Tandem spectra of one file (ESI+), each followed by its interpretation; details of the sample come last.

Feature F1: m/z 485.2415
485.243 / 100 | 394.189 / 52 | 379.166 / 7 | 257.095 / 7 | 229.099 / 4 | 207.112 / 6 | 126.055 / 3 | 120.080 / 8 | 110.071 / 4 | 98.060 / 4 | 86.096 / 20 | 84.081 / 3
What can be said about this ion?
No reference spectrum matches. No formula scored well. Low-mass fragments fit 126.055 C6H8NO2+, 120.080 C8H10N+, 86.096 C5H12N+, 84.081 C5H10N+. Often a marker: 120.080 (phenylalanine immonium), 86.096 (leucine or isoleucine immonium); isomers are possible. Elutes at 2.7 min.

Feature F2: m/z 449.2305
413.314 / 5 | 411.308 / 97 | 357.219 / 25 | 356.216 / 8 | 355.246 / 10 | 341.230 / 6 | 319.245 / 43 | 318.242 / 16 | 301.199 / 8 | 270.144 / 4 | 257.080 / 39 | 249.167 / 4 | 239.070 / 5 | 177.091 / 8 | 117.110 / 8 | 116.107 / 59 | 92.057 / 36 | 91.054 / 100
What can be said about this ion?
Ion formula probably C28H33O5+. A better scan would help confirm this. Elutes at 4.8 min.

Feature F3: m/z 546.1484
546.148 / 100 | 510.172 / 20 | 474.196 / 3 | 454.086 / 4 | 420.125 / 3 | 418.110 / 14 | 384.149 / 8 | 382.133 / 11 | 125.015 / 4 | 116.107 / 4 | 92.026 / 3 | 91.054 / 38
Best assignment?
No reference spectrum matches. No formula scored well. Mass differences fit HCl to 510.172. Low-mass fragments fit 116.107 C6H14NO+, 91.054 C7H7+. Often a marker: 91.054 (benzyl or tropylium); isomers are possible. Elutes at 5.3 min.

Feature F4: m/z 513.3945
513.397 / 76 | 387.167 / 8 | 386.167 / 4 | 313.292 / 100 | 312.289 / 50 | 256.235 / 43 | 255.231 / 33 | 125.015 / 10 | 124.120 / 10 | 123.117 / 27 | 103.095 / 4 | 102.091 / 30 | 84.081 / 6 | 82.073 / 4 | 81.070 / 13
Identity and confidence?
Ion formula probably C29H54NO6+. The selected precursor is its M+1 isotope peak. Elutes at 5.3 min.

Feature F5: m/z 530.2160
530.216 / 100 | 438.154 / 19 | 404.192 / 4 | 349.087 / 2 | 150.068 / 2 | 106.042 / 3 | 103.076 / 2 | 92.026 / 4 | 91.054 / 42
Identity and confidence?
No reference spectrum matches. No formula scored well. Low-mass fragments fit 103.076 C5H11O2+, 91.054 C7H7+. Often a marker: 91.054 (benzyl or tropylium); isomers are possible. Elutes at 5.7 min.

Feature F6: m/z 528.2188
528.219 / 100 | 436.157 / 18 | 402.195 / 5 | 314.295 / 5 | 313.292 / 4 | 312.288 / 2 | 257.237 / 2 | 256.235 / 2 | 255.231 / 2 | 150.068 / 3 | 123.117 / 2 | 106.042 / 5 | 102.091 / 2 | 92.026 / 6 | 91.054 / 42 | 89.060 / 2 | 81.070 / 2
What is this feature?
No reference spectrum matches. Candidate ion formulas, none certain: C21H39NO12P+ 0.62. If C21H39NO12P+: peaks explained: 436.157 C14H31NO12P+, 255.231 C16H31O2+, 123.117 C9H15+, 91.054 C7H7+, 89.060 C4H9O2+, 81.070 C6H9+. Elutes at 5.7 min.

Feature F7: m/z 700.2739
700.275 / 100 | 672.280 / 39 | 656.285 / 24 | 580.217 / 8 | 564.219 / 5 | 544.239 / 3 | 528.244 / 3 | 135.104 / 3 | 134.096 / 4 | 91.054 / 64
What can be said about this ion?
Ion formula probably C35H39ClN9O5+. Elutes at 5.8 min.
Peaks: 700.275 C35H39ClN9O5+ (precursor); 672.280 C34H39ClN9O4+ (CO lost); 656.285 C34H39ClN9O3+ (CO2 lost); 580.217 C27H31ClN9O4+ (C8H8O lost); 564.219 C27H31ClN9O3+ (C8H8O2 lost); 134.096 C9H12N+; 91.054 C7H7+
Structure candidates for C35H38ClN9O5 [M+H]+, most likely first: [N-]=[N+]=NCC(CCN)Oc1nc2c(c(N3CCN(C(=O)OCc4ccccc4)CC3CC(=O)O)n1)CCN(c1cccc3cccc(Cl)c13)C2: 0.10; something else: 0.90

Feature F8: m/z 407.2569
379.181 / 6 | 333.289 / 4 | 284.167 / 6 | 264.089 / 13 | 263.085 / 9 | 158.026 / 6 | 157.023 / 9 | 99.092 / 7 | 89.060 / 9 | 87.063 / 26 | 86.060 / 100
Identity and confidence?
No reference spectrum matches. No formula scored well. Low-mass fragments fit 99.092 C5H11N2+, 89.060 C4H9O2+, 86.060 C4H8NO+. Elutes at 5.9 min.

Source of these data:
Organism: Homo sapiens
MS platform: Q Exactive
Study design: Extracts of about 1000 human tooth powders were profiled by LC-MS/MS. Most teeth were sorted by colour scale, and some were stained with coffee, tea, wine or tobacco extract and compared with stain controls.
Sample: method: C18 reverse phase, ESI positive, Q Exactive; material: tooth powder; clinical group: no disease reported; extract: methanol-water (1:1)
Title: phase2 1000 teeth
Repository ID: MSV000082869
